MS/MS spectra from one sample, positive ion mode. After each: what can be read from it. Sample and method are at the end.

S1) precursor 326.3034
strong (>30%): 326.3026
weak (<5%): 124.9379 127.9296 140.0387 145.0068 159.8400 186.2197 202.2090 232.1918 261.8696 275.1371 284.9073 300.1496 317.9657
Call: Ion formula C20H40NO2+; adduct and structure open. RT = 11.3 min

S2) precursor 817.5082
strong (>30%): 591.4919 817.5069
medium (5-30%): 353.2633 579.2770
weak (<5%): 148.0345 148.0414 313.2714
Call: Tentatively the lipid SQDG 32:0 (C41H78O12S, [M+Na]+). Estimated probability 0.62. RT = 11.3 min.
Fragment ions: 353.2633: C19H38NaO4+ | 817.5069: precursor

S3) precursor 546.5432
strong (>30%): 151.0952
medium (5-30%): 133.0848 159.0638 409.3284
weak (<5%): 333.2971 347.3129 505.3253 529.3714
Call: Fragments with one fitting formula: 159.0638 C7H11O4+, 151.0952 C6H15O4+, 133.0848 C6H13O3+. No confident formula. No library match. RT = 11.5 min

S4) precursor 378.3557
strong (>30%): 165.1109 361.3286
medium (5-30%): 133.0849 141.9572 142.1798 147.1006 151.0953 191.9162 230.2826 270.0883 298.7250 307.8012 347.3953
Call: Ion formula probably C21H48NO4+. Estimated probability 0.55. RT = 11.7 min.
Fragment ions: 147.1006: C7H15O3+ | 151.0953: C6H15O4+ | 165.1109: C7H17O4+ | 361.3286: C21H45O4+ (loss of NH3)

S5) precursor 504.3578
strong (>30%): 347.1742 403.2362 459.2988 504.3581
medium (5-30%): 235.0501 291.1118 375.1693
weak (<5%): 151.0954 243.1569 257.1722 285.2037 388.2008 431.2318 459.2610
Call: [M+NH4]+ of C30H47O3P; best candidate, uncertain: bis(2,4-ditert-butylphenyl) ethyl phosphite, CCOP(Oc1ccc(C(C)(C)C)cc1C(C)(C)C)Oc1ccc(C(C)(C)C)cc1C(C)(C)C. Estimated probability 0.61. RT = 11.7 min.
Chance of each structure for C30H47O3P [M+NH4]+: bis(2,4-ditert-butylphenyl) ethyl phosphite, CCOP(Oc1ccc(C(C)(C)C)cc1C(C)(C)C)Oc1ccc(C(C)(C)C)cc1C(C)(C)C (61%) | none of these (39%)
Fragment ions: 235.0501: C12H12O3P+ | 291.1118: C16H20O3P+ | 347.1742: C20H28O3P+ | 403.2362: C24H36O3P+ | 459.2988: C28H44O3P+ (loss of C2H7N) | 504.3581: precursor

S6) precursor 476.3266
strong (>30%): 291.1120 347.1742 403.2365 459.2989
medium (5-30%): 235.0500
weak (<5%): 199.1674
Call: Ion formula probably C28H47NO3P+. Class: Benzene and substituted derivatives. Estimated probability 0.72. RT = 11.7 min.
Chance of each structure for C28H43O3P [M+NH4]+: bis(2,4-ditert-butylphenyl) hydrogen phosphite, CC(C)(C)c1ccc(OP(O)Oc2ccc(C(C)(C)C)cc2C(C)(C)C)c(C(C)(C)C)c1 (44%) | none of these (56%)
Fragment ions: 235.0500: C12H12O3P+ | 291.1120: C16H20O3P+ | 347.1742: C20H28O3P+ | 403.2365: C24H36O3P+ (loss of C4H11N) | 459.2989: C28H44O3P+ (loss of NH3)

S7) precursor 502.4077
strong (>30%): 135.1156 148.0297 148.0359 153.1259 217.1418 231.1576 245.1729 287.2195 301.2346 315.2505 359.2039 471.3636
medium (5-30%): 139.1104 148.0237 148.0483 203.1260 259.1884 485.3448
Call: Ion formula probably C28H56NO6+. Estimated probability 0.82. RT = 11.8 min.
Fragment ions: 135.1156: C10H15+ | 139.1104: C9H15O+ | 153.1259: C10H17O+ | 203.1260: C10H19O4+ | 217.1418: C11H21O4+ | 231.1576: C12H23O4+ | 245.1729: C13H25O4+ | 259.1884: C14H27O4+ | 287.2195: C16H31O4+ | 301.2346: C17H33O4+ | 315.2505: C18H35O4+ | 471.3636: C27H51O6+ (loss of CH5N)

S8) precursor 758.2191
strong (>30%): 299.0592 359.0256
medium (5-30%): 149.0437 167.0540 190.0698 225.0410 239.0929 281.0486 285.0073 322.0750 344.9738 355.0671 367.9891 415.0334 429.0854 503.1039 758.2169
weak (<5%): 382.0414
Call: Likely siloxane background ion. Estimated probability 0.95. RT = 11.8 min

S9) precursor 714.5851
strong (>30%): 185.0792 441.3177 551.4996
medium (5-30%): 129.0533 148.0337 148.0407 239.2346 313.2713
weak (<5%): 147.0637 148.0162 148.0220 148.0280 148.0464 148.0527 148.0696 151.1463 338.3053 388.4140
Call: Likely formula C41H76O8 ([M+NH4]+, ion C41H80NO8+). Class: Glycerolipids. Estimated probability 0.93. RT = 11.9 min.
Fragment ions: 129.0533: C6H9O3+ | 185.0792: C9H13O4+ | 239.2346: C16H31O+ | 313.2713: C19H37O3+ | 441.3177: C25H45O6+ | 551.4996: C35H67O4+

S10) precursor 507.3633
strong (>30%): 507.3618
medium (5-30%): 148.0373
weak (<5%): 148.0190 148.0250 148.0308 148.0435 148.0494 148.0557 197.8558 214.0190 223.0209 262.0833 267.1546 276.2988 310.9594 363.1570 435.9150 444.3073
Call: Ion formula probably C28H52NaO6+. Another ion of the same compound would help confirm this. RT = 11.9 min

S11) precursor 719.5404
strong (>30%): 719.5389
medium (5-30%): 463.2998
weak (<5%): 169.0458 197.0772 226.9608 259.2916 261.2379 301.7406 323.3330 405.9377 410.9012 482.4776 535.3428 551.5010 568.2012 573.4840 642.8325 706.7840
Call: Ion formula probably C41H76NaO8+. Another ion of the same compound would help confirm this. Estimated probability 0.70. RT = 11.9 min.
Fragment ions: 169.0458: C6H10NaO4+ | 197.0772: C8H14NaO4+ | 463.2998: C25H44NaO6+ | 573.4840: C37H65O4+ | 719.5389: precursor

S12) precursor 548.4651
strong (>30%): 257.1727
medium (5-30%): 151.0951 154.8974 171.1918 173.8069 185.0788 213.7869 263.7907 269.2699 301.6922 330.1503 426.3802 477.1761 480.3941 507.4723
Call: Fragments with one fitting formula: 151.0951 C6H15O4+. Tentative formulas, best first: C34H62NO4+ 0.19. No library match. RT = 12.0 min

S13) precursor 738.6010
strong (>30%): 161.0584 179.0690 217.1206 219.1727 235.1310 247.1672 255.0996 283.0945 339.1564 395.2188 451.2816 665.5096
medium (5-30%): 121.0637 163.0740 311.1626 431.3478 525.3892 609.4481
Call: Fragments with one fitting formula: 121.0637 C8H9O+. No confident formula. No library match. RT = 12.0 min

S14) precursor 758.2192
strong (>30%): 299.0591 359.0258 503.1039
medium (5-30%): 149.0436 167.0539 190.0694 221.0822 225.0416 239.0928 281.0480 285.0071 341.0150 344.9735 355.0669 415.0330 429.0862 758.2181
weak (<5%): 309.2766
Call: Likely siloxane background ion. Estimated probability 0.95. RT = 12.2 min

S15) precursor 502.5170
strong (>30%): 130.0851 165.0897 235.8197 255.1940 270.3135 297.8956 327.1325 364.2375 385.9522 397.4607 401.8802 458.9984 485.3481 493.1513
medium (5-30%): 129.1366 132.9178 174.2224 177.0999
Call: Fragments with one fitting formula: 165.0897 C10H13O2+, 130.0851 C6H12NO2+. No confident formula. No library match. RT = 12.3 min

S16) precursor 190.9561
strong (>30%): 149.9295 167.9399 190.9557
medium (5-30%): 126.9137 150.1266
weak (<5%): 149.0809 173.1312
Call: Likely inorganic or metal-containing ion. Estimated probability 0.80. RT = 12.5 min

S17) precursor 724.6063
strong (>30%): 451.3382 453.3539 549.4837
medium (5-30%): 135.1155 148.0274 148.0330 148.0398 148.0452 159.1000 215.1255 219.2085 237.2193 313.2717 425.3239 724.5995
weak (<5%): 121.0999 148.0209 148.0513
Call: Fragments with one fitting formula: 159.1000 C8H15O3+, 135.1155 C10H15+. No confident formula. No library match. RT = 12.6 min

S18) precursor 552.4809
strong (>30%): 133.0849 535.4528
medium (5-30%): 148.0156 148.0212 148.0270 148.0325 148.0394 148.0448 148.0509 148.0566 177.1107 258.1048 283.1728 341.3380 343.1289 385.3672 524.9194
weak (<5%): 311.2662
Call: Precursor loses NH3 to 535.4528. Fragments with one fitting formula: 133.0849 C6H13O3+. No confident formula. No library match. RT = 12.8 min

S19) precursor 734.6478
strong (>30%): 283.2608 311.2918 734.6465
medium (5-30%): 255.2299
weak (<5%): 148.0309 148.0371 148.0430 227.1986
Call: Tentative formulas, best first: C42H88NO8+ 0.10. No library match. RT = 12.9 min

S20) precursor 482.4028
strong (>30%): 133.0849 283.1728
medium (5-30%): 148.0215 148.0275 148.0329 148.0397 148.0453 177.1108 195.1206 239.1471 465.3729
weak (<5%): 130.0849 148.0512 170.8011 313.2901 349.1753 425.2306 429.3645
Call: Likely formula C25H52O7 ([M+NH4]+, ion C25H56NO7+). Estimated probability 0.86. RT = 13.0 min.
Chance of each structure for C25H52O7 [M+NH4]+: CCCCCCCCCCCCCOCCOCCOCCOCCOCCOCCO (24%) | CCCCCCCCCCCC(C)OCCOCCOCCOCCOCCOCCO (in silico) (8%) | none of these (68%)
Fragment ions: 195.1206: C8H19O5+ | 239.1471: C10H23O6+ | 283.1728: C12H27O7+

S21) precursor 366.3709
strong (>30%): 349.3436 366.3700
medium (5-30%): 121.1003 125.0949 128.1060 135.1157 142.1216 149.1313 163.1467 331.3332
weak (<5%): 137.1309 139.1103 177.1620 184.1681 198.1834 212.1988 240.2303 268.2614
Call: Likely the lipid FA 24:1 amide (C24H47NO, [M+H]+). Estimated probability 0.87. RT = 13.1 min.
Fragment ions: 121.1003: C9H13+ | 125.0949: C8H13O+ | 128.1060: C7H14NO+ | 135.1157: C10H15+ | 137.1309: C10H17+ | 139.1103: C9H15O+ | 142.1216: C8H16NO+ | 149.1313: C11H17+ | 163.1467: C12H19+ | 177.1620: C13H21+ | 184.1681: C11H22NO+ | 198.1834: C12H24NO+ | 212.1988: C13H26NO+ | 240.2303: C15H30NO+ | 268.2614: C17H34NO+ (loss of C7H14) | 331.3332: C24H43+ (loss of H2O + NH3) | 349.3436: C24H45O+ (loss of NH3) | 366.3700: precursor

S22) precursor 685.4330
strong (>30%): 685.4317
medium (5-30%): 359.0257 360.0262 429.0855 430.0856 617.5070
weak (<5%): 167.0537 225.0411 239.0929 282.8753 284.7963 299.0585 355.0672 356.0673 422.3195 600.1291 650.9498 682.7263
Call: Likely siloxane background ion. Estimated probability 0.95. RT = 13.5 min

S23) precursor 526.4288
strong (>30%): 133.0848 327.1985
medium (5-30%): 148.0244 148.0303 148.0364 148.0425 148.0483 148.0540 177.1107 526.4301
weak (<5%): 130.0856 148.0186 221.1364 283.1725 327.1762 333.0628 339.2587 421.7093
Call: Likely formula C27H56O8 ([M+NH4]+, ion C27H60NO8+). Class: Organooxygen compounds. This scan alone may not settle the call. Estimated probability 0.90. RT = 13.5 min.
Chance of each structure for C27H56O8 [M+NH4]+: CCCCCCCCCCCCCOCCOCCOCCOCCOCCOCCOCCO (15%) | CCCCCCCCCCCC(C)OCCOCCOCCOCCOCCOCCOCCO (in silico) (8%) | none of these (77%)
Fragment ions: 327.1985: C14H31O8+ | 526.4301: precursor

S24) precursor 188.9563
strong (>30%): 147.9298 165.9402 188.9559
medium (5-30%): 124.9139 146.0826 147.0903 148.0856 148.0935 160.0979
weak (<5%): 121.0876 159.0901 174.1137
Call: No confident formula. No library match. RT = 13.5 min

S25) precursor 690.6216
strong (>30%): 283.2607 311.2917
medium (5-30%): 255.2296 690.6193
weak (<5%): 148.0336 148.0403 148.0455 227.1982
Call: Tentative formulas, best first: C40H84NO7+ 0.19. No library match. RT = 13.6 min

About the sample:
Listed for the study as a whole: Synechococcus, environmental samples
MS platform: Orbitrap Fusion
Study design: Interlaboratory comparison of LC-MS analysis of marine dissolved organic matter and algal extracts. Samples include an algal extract, a marine DOM sample and dilutions of the algal extract in the marine DOM matrix, measured in positive mode.
Preparation in this study: Solid-phase extraction (PPL) of marine DOM; LC-MS/MS in positive mode on an Orbitrap Fusion.
This injection: method: positive mode MS2, Orbitrap Fusion; material: marine DOM (PPL extract)
Project: DOM Interlab-LCMS 2021 - lab20
Tags: DOM, Inter-Lab study
MassIVE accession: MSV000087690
